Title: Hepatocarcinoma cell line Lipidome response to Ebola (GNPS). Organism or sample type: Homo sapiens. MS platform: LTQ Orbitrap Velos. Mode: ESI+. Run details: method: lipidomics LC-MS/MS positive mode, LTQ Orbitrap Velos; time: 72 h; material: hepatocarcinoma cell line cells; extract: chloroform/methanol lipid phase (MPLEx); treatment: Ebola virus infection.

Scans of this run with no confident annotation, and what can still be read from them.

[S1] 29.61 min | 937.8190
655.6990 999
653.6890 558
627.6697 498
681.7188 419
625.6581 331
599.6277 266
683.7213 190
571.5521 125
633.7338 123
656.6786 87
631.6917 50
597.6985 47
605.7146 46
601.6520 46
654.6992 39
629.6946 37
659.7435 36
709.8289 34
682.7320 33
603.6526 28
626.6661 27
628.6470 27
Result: Tentative composition C59H110NaO6+. This scan alone may not settle the call.

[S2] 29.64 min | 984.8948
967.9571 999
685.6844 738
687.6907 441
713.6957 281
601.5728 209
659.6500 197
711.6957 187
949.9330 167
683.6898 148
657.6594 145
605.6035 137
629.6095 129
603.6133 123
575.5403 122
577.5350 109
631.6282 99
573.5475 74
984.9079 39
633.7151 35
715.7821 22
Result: Ion formula C63H118NO6+; adduct and structure open. This scan alone may not settle the call.

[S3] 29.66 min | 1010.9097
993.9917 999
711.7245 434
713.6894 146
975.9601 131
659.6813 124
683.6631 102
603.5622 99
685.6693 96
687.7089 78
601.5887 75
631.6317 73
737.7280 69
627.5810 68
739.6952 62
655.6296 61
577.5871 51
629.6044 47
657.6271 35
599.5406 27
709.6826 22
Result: Tentative composition C65H120NO6+. Much of the strong signal is not assigned to this ion.

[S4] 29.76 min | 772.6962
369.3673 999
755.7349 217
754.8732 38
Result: Tentative composition C53H90NO2+. Much of the strong signal is not assigned to this ion.

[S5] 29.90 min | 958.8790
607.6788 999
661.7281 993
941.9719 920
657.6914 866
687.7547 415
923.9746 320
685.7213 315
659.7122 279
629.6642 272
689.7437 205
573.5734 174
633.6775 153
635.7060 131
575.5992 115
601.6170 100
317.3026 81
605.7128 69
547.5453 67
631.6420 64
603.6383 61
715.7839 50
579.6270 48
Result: Tentative composition C61H116NO6+.

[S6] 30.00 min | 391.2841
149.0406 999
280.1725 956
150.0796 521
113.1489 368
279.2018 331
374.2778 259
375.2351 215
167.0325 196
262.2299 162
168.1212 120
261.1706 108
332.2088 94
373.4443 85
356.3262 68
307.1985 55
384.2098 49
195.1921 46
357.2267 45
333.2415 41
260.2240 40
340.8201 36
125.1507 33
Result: Tentative composition C24H39O4+. Much of the strong signal is not assigned to this ion.

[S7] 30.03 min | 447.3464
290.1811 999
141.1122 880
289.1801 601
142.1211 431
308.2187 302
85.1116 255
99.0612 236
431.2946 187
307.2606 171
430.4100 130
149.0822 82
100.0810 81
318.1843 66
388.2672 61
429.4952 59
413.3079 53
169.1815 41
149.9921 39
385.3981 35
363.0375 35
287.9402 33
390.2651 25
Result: Ion C28H47O4+, likely [M+H]+ of C28H46O4; structure open. Much of the strong signal is not assigned to this ion.

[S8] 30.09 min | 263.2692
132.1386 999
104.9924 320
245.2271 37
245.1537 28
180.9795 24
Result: Tentative composition C14H35N2O2+.
Peaks: 132.1386: C7H18NO+

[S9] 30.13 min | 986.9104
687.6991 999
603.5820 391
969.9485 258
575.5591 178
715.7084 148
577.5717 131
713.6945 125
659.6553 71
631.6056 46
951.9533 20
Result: Tentative composition C63H120NO6+. This scan alone may not settle the call.

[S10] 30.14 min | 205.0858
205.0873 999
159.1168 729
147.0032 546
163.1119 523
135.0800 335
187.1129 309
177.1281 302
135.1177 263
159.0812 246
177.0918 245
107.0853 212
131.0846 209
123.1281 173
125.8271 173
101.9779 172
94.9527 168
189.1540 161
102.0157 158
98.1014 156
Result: Tentative composition C12H13O3+. This scan alone may not settle the call.

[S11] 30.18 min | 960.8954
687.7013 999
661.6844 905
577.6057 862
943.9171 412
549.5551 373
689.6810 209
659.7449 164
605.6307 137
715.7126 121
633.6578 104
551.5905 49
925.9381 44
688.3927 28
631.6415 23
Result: Ion formula C61H118NO6+; adduct and structure open. This scan alone may not settle the call.

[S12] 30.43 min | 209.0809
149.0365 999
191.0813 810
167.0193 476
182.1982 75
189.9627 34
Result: Ion formula C11H13O4+; adduct and structure open. This scan alone may not settle the call. Much of the strong signal is not assigned to this ion.

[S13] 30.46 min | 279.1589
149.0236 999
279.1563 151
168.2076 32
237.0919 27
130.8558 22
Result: Ion C16H23O4+, likely [M+H]+ of C16H22O4; structure open.
Candidates for C16H22O4 [M+H]+, with the chance of each: Dibutyl phthalate, CCCCOC(=O)c1ccccc1C(=O)OCCCC, p=0.27; Octyl hydrogen phthalate, CCCCCCCCOC(=O)c1ccccc1C(=O)O, p=0.07; Diisobutyl phthalate, CC(C)COC(=O)c1ccccc1C(=O)OCC(C)C, p=0.07; something else, p=0.59
Peaks: 149.0236: C8H5O3+; 279.1563: precursor

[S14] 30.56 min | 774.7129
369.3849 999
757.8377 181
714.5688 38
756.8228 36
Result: Tentative composition C53H92NO2+. This scan alone may not settle the call. Much of the strong signal is not assigned to this ion.

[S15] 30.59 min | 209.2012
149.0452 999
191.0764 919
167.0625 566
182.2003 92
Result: Likely siloxane background ion. This scan alone may not settle the call.

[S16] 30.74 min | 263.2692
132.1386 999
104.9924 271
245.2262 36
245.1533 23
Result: Tentative composition C14H35N2O2+.
Peaks: 132.1386: C7H18NO+

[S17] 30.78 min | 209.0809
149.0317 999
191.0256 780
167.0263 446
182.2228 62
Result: Tentative composition C11H13O4+. This scan alone may not settle the call. Much of the strong signal is not assigned to this ion.

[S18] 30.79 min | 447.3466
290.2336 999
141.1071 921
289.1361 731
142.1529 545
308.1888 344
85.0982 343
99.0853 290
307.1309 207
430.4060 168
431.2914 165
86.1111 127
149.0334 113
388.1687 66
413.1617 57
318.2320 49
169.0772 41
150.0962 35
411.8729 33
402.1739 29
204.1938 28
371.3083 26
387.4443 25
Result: Tentative composition C28H47O4+. Much of the strong signal is not assigned to this ion.

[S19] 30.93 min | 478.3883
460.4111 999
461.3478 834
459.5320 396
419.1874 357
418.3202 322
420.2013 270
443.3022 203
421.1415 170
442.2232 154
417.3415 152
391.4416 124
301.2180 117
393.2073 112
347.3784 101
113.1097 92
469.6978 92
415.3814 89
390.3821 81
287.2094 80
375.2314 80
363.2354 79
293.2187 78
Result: Tentative composition C29H52NO4+. Much of the strong signal is not assigned to this ion.

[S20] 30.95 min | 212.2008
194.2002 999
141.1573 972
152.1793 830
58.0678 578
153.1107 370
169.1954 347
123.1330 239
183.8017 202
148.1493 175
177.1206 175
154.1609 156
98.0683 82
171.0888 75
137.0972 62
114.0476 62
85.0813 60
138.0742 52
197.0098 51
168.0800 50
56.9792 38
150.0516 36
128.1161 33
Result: Tentative composition C13H26NO+. Much of the strong signal is not assigned to this ion.

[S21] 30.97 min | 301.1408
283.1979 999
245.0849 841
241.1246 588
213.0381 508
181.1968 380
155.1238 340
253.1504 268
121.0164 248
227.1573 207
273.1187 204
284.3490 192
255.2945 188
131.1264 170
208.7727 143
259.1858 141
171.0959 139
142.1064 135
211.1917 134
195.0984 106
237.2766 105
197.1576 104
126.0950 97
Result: Tentative composition C16H22NaO4+. Much of the strong signal is not assigned to this ion.

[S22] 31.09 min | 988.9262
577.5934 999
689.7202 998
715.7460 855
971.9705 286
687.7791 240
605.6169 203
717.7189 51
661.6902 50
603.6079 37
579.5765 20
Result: Ion C63H122NO6+, likely [M+NH4]+ of C63H118O6; structure open.
Peaks: 577.5934: C39H77O2+; 689.7202: C47H93O2+
